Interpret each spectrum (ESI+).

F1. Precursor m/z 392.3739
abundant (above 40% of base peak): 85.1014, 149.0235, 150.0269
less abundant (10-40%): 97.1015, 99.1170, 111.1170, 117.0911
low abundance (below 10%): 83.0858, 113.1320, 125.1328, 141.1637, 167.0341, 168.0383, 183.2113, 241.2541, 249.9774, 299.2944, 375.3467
Likely formula C22H46O4 ([M+NH4]+, ion C22H50NO4+). Class: Organooxygen compounds. RT = 11.7 min.
Ranked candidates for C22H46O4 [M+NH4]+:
  CCCCCCCCCCCCCOCC(C)OCC(C)OCC(C)O (in silico) 0.14
  2-[2-[2-(11-methyldodecoxy)propoxy]propoxy]propan-1-ol, CC(C)CCCCCCCCCCOC(C)COC(C)COC(C)CO 0.04
  other 0.82
Peak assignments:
  83.0858 C6H11+
  85.1014 C6H13+
  97.1015 C7H13+
  99.1170 C7H15+
  111.1170 C8H15+
  113.1320 C8H17+
  117.0911 C6H13O2+
  125.1328 C9H17+
  141.1637 C10H21+
  183.2113 C13H27+
  299.2944 C19H39O2+ loss of C3H11NO2
  375.3467 C22H47O4+ loss of NH3

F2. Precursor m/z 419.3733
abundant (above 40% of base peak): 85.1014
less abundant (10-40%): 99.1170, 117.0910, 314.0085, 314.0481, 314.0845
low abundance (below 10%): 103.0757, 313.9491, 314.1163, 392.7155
Ion formula probably C24H51O5+. RT = 11.7 min.
Ranked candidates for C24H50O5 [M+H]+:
  CCCCCCCCCCCCOCC(C)OCC(C)OCC(C)OCC(C)O 0.16
  2-[2-[2-(2-dodecoxypropoxy)propoxy]propoxy]propan-1-ol, CCCCCCCCCCCCOC(C)COC(C)COC(C)COC(C)CO 0.09
  CCCCCCCCCCCCCC(O)COC(C)COC(C)COC(C)CO 0.09
  2-[2-[2-(2-hexadecoxyethoxy)ethoxy]ethoxy]ethanol, CCCCCCCCCCCCCCCCOCCOCCOCCOCCO 0.07
  1-[2-[2-[2-(2-hexoxypropoxy)propoxy]propoxy]propoxy]hexane, CCCCCCOCC(C)OCC(C)OCC(C)OCC(C)OCCCCCC 0.03
  other 0.56
Peak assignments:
  85.1014 C6H13+
  99.1170 C7H15+
  103.0757 C5H11O2+
  117.0910 C6H13O2+

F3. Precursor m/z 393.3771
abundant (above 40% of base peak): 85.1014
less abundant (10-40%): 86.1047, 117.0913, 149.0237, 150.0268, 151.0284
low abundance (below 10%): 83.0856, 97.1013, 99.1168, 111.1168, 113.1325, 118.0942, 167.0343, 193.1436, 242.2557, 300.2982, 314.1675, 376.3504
Likely formula C22H46O4 ([M+NH4]+, ion C22H50NO4+). The selected precursor is its M+1 isotope peak. RT = 11.7 min

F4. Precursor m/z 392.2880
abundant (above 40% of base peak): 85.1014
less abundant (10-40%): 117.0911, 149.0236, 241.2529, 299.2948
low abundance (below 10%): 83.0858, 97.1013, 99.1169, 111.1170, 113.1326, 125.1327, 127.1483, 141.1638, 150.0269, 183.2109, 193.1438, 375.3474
Small ions: 117.0911 C6H13O2+, 113.1326 C8H17+, 111.1170 C8H15+, 99.1169 C7H15+, 97.1013 C7H13+, 85.1014 C6H13+. RT = 11.8 min

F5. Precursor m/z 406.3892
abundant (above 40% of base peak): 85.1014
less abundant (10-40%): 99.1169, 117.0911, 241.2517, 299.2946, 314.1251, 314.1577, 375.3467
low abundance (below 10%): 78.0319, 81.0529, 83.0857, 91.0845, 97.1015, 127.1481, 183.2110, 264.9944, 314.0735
Ion formula probably C23H52NO4+. RT = 11.8 min.
Ranked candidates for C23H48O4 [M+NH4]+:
  CCCCCCCCCCCCCOCC(C)OCC(C)OCC(C)OC (in silico) 0.15
  other 0.85
Peak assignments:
  83.0857 C6H11+
  85.1014 C6H13+
  97.1015 C7H13+
  99.1169 C7H15+
  117.0911 C6H13O2+
  127.1481 C9H19+
  183.2110 C13H27+
  375.3467 C22H47O4+ loss of CH5N

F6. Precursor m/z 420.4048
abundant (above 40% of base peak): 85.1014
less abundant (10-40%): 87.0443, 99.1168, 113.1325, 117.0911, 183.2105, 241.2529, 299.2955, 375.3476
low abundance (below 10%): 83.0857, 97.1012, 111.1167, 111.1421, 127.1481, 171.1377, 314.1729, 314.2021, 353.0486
Likely formula C24H50O4 ([M+NH4]+, ion C24H54NO4+). RT = 11.8 min.
Ranked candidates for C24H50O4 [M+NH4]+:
  CCCCCCCCCCCCCOCC(C)OCC(C)OCC(C)OCC (in silico) 0.14
  CCCCCCCCCCCCCCCOCC(C)OCC(C)OCC(C)O (in silico) 0.03
  other 0.83
Peak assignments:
  83.0857 C6H11+
  85.1014 C6H13+
  87.0443 C4H7O2+
  97.1012 C7H13+
  99.1168 C7H15+
  111.1167 C8H15+
  113.1325 C8H17+
  117.0911 C6H13O2+
  127.1481 C9H19+
  171.1377 C10H19O2+
  183.2105 C13H27+
  375.3476 C22H47O4+ loss of C2H7N

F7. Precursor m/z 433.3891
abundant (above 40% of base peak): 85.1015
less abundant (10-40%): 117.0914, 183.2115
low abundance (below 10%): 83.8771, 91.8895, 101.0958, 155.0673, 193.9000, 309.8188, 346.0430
Likely formula C25H52O5 ([M+H]+, ion C25H53O5+). A better scan would help confirm this. RT = 12.1 min.
Ranked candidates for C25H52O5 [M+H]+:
  CCCCCCCCCCCCCOCC(C)OCC(C)OCC(C)OCC(C)O (in silico) 0.17
  other 0.83
Peak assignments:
  85.1015 C6H13+
  101.0958 C6H13O+
  117.0914 C6H13O2+
  183.2115 C13H27+

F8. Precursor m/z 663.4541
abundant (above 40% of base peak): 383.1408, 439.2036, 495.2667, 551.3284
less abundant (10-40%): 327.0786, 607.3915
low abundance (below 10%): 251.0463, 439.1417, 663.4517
[M+H]+ of C42H63O4P, probably Tris(2,4-di-tert-butylphenyl)phosphate, CC(C)(C)c1ccc(OP(=O)(Oc2ccc(C(C)(C)C)cc2C(C)(C)C)Oc2ccc(C(C)(C)C)cc2C(C)(C)C)c(C(C)(C)C)c1. RT = 12.2 min.
Ranked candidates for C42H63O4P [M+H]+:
  Tris(2,4-di-tert-butylphenyl)phosphate, CC(C)(C)c1ccc(OP(=O)(Oc2ccc(C(C)(C)C)cc2C(C)(C)C)Oc2ccc(C(C)(C)C)cc2C(C)(C)C)c(C(C)(C)C)c1 0.77
  tris(3,5-ditert-butylphenyl) phosphate, CC(C)(C)c1cc(OP(=O)(Oc2cc(C(C)(C)C)cc(C(C)(C)C)c2)Oc2cc(C(C)(C)C)cc(C(C)(C)C)c2)cc(C(C)(C)C)c1 0.04
  other 0.19
Peak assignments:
  327.0786 C18H16O4P+
  383.1408 C22H24O4P+
  439.2036 C26H32O4P+
  495.2667 C30H40O4P+
  551.3284 C34H48O4P+
  607.3915 C38H56O4P+ loss of C4H8
  663.4517 C42H64O4P+ (precursor)

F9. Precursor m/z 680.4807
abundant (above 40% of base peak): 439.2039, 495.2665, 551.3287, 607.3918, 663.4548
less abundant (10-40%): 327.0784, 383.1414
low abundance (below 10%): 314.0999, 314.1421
[M+NH4]+ of C42H63O4P, probably Tris(2,4-di-tert-butylphenyl)phosphate, CC(C)(C)c1ccc(OP(=O)(Oc2ccc(C(C)(C)C)cc2C(C)(C)C)Oc2ccc(C(C)(C)C)cc2C(C)(C)C)c(C(C)(C)C)c1. RT = 12.3 min.
Ranked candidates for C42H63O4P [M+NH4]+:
  Tris(2,4-di-tert-butylphenyl)phosphate, CC(C)(C)c1ccc(OP(=O)(Oc2ccc(C(C)(C)C)cc2C(C)(C)C)Oc2ccc(C(C)(C)C)cc2C(C)(C)C)c(C(C)(C)C)c1 0.84
  other 0.16
Peak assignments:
  327.0784 C18H16O4P+
  383.1414 C22H24O4P+
  439.2039 C26H32O4P+
  495.2665 C30H40O4P+
  551.3287 C34H48O4P+
  607.3918 C38H56O4P+ loss of C4H11N
  663.4548 C42H64O4P+ loss of NH3

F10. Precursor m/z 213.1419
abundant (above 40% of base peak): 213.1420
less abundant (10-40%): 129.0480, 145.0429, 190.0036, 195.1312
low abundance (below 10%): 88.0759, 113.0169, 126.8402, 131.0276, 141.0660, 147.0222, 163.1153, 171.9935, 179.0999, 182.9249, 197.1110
Mass differences fit H2O to 195.1312. RT = 12.3 min

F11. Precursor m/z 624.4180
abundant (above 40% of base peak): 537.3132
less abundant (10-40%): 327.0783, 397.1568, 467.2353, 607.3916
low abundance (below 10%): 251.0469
Likely formula C38H55O4P ([M+NH4]+, ion C38H59NO4P+). RT = 12.5 min.
Ranked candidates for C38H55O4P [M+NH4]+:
  CCC(C)(C)c1ccc(OP(=O)(Oc2ccccc2)Oc2ccc(C(C)(C)CC)cc2C(C)(C)CC)c(C(C)(C)CC)c1 (in silico) 0.12
  CCC(C)(C)c1ccc(OP(=O)(Oc2ccc(C(C)(C)CC)cc2)Oc2ccc(C(C)(C)CC)cc2C(C)(C)CC)cc1 (in silico) 0.03
  other 0.85
Peak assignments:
  327.0783 C18H16O4P+
  397.1568 C23H26O4P+
  467.2353 C28H36O4P+
  537.3132 C33H46O4P+ loss of C5H13N
  607.3916 C38H56O4P+ loss of NH3

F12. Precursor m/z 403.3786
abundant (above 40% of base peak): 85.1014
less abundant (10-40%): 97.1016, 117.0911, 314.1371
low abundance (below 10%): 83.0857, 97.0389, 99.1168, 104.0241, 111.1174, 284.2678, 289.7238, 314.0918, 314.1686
Ion formula probably C24H51O4+. RT = 12.5 min.
Peak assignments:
  83.0857 C6H11+
  85.1014 C6H13+
  97.1016 C7H13+
  99.1168 C7H15+
  111.1174 C8H15+
  117.0911 C6H13O2+

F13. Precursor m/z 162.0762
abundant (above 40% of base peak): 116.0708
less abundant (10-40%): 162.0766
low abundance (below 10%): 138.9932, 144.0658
Likely formula C6H11NO4 ([M+H]+, ion C6H12NO4+). RT = 13.0 min.
Peak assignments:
  116.0708 C5H10NO2+ loss of CH2O2
  144.0658 C6H10NO3+ loss of H2O
  162.0766 C6H12NO4+ (precursor)

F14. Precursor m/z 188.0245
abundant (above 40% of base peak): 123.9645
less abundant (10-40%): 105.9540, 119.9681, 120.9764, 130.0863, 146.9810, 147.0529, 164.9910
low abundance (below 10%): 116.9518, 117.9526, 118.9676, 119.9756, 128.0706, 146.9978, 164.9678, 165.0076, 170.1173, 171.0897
Likely iron adduct ion: FeC5H12N2O2+. A better scan would help confirm this. RT = 13.0 min

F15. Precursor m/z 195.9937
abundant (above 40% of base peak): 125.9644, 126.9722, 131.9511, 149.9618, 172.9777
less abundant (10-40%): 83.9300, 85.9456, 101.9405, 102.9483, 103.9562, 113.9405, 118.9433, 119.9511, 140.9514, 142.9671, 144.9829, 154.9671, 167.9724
Reads as inorganic or metal-containing ion. RT = 13.0 min

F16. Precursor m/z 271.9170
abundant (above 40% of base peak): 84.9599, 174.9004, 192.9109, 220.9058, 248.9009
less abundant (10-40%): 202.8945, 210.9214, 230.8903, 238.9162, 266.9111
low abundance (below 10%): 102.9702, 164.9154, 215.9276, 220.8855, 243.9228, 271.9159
Reads as inorganic or metal-containing ion. RT = 13.1 min

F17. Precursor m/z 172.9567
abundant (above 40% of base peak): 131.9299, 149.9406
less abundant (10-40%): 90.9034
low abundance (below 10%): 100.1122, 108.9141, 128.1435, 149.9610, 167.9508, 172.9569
Reads as inorganic or metal-containing ion. RT = 13.1 min

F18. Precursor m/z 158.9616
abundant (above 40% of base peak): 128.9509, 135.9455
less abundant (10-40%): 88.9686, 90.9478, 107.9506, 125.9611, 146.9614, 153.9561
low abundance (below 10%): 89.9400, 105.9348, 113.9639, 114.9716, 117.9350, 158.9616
Reads as inorganic or metal-containing ion. RT = 13.7 min

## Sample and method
Source given for the study: Ocean Environmental Samples
MS platform: Q Exactive
Method: Q Exactive LC-MS
Data set: 220420 PlumesBlooms EnvMetabOrbi
